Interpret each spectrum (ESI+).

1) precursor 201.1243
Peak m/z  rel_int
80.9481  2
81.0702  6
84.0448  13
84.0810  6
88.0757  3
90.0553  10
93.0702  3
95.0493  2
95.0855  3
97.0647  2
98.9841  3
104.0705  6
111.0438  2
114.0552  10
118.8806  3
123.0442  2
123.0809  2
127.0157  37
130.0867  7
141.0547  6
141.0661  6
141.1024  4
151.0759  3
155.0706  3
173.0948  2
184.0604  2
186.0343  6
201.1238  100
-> Small ions: 155.0706 C8H11O3+, 141.1024 C7H13N2O+, 141.0661 C6H9N2O2+, 141.0547 C7H9O3+, 130.0867 C6H12NO2+, 123.0809 C8H11O+, 114.0552 C5H8NO2+, 104.0705 C4H10NO2+, 97.0647 C6H9O+, 95.0855 C7H11+, 95.0493 C6H7O+, 93.0702 C7H9+, 90.0553 C3H8NO2+, 88.0757 C4H10NO+, 84.0810 C5H10N+, 84.0448 C4H6NO+, 81.0702 C6H9+. Commonly read as 84.0810 (lysine or pipecolate immonium), 84.0448 (glutamate or glutamine fragment), though other structures fit. No formula scored well. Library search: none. Eluted at 40 s.

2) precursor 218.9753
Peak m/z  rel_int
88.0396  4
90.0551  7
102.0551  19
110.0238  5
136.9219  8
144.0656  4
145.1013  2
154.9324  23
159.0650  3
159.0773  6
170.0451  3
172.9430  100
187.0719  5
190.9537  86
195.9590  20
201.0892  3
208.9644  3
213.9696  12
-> Reads as inorganic or metal-containing ion. Eluted at 54 s.

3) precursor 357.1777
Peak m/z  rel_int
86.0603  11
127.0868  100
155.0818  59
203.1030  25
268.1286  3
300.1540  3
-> Small ions: 155.0818 C7H11N2O2+, 127.0868 C6H11N2O+, 86.0603 C4H8NO+. No formula scored well. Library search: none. Eluted at 58 s.

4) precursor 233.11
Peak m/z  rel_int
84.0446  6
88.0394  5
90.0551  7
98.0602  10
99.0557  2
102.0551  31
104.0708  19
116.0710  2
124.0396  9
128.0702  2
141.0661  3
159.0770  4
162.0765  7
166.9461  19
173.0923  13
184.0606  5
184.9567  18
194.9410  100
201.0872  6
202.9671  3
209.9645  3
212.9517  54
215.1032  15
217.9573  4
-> Small ions: 104.0708 C4H10NO2+, 90.0551 C3H8NO2+. No formula scored well. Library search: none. Eluted at 64 s.

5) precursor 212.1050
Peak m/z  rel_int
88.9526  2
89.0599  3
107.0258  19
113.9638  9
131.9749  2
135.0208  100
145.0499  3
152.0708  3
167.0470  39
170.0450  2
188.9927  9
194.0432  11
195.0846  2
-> No formula scored well. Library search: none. Eluted at 65 s.

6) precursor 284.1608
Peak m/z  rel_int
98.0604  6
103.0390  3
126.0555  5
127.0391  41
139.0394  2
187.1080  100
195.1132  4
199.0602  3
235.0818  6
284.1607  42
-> Small ions: 127.0391 C6H7O3+, 126.0555 C6H8NO2+, 98.0604 C5H8NO+. No formula scored well. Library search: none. Eluted at 74 s.

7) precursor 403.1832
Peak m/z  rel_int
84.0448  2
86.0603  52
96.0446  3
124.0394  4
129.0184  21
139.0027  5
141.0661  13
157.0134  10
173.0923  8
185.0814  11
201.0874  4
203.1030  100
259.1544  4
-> Small ions: 173.0923 C7H13N2O3+, 157.0134 C6H5O5+, 141.0661 C6H9N2O2+, 129.0184 C5H5O4+, 86.0603 C4H8NO+. No formula scored well. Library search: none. Eluted at 109 s.

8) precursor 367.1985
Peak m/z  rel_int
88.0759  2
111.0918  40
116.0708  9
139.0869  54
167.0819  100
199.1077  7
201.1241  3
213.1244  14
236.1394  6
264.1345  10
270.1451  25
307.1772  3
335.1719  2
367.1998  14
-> Small ions: 167.0819 C8H11N2O2+, 139.0869 C7H11N2O+, 116.0708 C5H10NO2+, 111.0918 C6H11N2+. No formula scored well. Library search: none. Eluted at 128 s.

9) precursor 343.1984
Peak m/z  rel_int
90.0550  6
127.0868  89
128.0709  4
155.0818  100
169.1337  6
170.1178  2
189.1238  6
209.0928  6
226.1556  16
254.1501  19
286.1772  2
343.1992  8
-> Small ions: 169.1337 C9H17N2O+, 155.0818 C7H11N2O2+, 127.0868 C6H11N2O+, 90.0550 C3H8NO2+. No formula scored well. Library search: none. Eluted at 133 s.

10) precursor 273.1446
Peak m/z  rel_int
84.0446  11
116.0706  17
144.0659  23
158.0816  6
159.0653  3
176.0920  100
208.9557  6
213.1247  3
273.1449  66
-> Small ions: 158.0816 C7H12NO3+, 144.0659 C6H10NO3+, 116.0706 C5H10NO2+, 84.0446 C4H6NO+. No formula scored well. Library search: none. Eluted at 133 s.

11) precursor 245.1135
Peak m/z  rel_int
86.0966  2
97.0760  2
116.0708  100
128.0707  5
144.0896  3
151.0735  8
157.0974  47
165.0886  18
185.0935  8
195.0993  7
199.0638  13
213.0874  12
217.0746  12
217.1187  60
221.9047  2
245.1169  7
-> Small ions: 157.0974 C7H13N2O2+, 116.0708 C5H10NO2+. No formula scored well. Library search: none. Eluted at 143 s.

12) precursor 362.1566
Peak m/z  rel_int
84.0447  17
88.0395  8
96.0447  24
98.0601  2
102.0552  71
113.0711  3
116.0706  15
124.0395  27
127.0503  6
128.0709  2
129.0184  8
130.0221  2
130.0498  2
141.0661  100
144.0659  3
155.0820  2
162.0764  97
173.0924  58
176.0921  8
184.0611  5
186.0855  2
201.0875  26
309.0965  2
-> Small ions: 173.0924 C7H13N2O3+, 162.0764 C6H12NO4+, 141.0661 C6H9N2O2+, 127.0503 C5H7N2O2+, 124.0395 C6H6NO2+, 116.0706 C5H10NO2+, 102.0552 C4H8NO2+, 96.0447 C5H6NO+, 88.0395 C3H6NO2+, 84.0447 C4H6NO+. Commonly read as 84.0447 (glutamate or glutamine fragment), though other structures fit. No formula scored well. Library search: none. Eluted at 164 s.

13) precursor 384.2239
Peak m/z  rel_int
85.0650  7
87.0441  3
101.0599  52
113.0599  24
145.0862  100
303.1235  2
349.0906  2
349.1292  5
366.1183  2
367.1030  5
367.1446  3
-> Small ions: 145.0862 C7H13O3+, 113.0599 C6H9O2+, 101.0599 C5H9O2+, 85.0650 C5H9O+. No formula scored well. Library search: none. Eluted at 174 s.

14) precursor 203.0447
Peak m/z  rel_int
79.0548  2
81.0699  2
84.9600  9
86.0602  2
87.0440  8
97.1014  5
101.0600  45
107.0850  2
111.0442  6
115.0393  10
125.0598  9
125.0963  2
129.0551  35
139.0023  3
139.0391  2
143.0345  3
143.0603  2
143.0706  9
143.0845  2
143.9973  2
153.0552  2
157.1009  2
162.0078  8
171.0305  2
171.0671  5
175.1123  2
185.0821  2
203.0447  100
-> Small ions: 129.0551 C6H9O3+, 125.0598 C7H9O2+, 111.0442 C6H7O2+, 87.0440 C4H7O2+, 79.0548 C6H7+. No formula scored well. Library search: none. Eluted at 178 s.

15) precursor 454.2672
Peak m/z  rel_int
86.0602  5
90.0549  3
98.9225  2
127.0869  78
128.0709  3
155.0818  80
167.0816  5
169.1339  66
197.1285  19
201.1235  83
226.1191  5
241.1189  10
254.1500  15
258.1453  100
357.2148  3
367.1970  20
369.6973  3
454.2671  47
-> Small ions: 169.1339 C9H17N2O+, 155.0818 C7H11N2O2+, 127.0869 C6H11N2O+, 86.0602 C4H8NO+. No formula scored well. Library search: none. Eluted at 181 s.

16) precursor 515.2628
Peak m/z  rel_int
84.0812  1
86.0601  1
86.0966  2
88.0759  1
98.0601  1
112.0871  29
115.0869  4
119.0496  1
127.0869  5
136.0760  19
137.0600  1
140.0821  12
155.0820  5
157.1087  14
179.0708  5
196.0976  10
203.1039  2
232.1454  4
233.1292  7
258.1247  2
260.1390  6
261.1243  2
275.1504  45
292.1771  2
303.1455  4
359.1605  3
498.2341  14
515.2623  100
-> Small ions: 157.1087 C6H13N4O+, 155.0820 C7H11N2O2+, 140.0821 C6H10N3O+, 136.0760 C8H10NO+, 127.0869 C6H11N2O+, 115.0869 C5H11N2O+, 112.0871 C5H10N3+. Commonly read as 136.0760 (tyrosine immonium), though other structures fit. No formula scored well. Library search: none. Eluted at 193 s.

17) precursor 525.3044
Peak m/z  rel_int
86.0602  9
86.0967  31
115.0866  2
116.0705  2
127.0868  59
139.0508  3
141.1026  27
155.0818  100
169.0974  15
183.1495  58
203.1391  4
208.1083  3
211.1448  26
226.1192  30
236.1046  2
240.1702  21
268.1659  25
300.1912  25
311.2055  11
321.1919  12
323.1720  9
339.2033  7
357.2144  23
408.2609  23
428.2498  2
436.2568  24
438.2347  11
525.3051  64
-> Small ions: 169.0974 C8H13N2O2+, 155.0818 C7H11N2O2+, 141.1026 C7H13N2O+, 127.0868 C6H11N2O+, 86.0967 C5H12N+, 86.0602 C4H8NO+. Commonly read as 86.0967 (leucine or isoleucine immonium), though other structures fit. No formula scored well. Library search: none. Eluted at 213 s.

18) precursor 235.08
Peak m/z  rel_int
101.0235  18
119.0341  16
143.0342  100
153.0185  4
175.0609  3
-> Small ions: 143.0342 C6H7O4+, 119.0341 C4H7O4+, 101.0235 C4H5O3+. No formula scored well. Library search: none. Eluted at 220 s.

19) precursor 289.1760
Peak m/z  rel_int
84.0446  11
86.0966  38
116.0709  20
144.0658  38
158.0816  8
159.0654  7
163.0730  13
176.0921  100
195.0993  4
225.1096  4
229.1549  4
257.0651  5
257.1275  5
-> Small ions: 158.0816 C7H12NO3+, 144.0658 C6H10NO3+, 116.0709 C5H10NO2+, 86.0966 C5H12N+, 84.0446 C4H6NO+. Commonly read as 86.0966 (leucine or isoleucine immonium), though other structures fit. No formula scored well. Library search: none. Eluted at 222 s.

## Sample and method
Source given for the study: environmental samples
Instrument: Q Exactive
Study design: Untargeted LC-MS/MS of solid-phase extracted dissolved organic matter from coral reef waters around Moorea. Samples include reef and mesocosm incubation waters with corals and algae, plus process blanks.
Setting: coral reef, Moorea
Extract: solid-phase extraction (PPL)
Material: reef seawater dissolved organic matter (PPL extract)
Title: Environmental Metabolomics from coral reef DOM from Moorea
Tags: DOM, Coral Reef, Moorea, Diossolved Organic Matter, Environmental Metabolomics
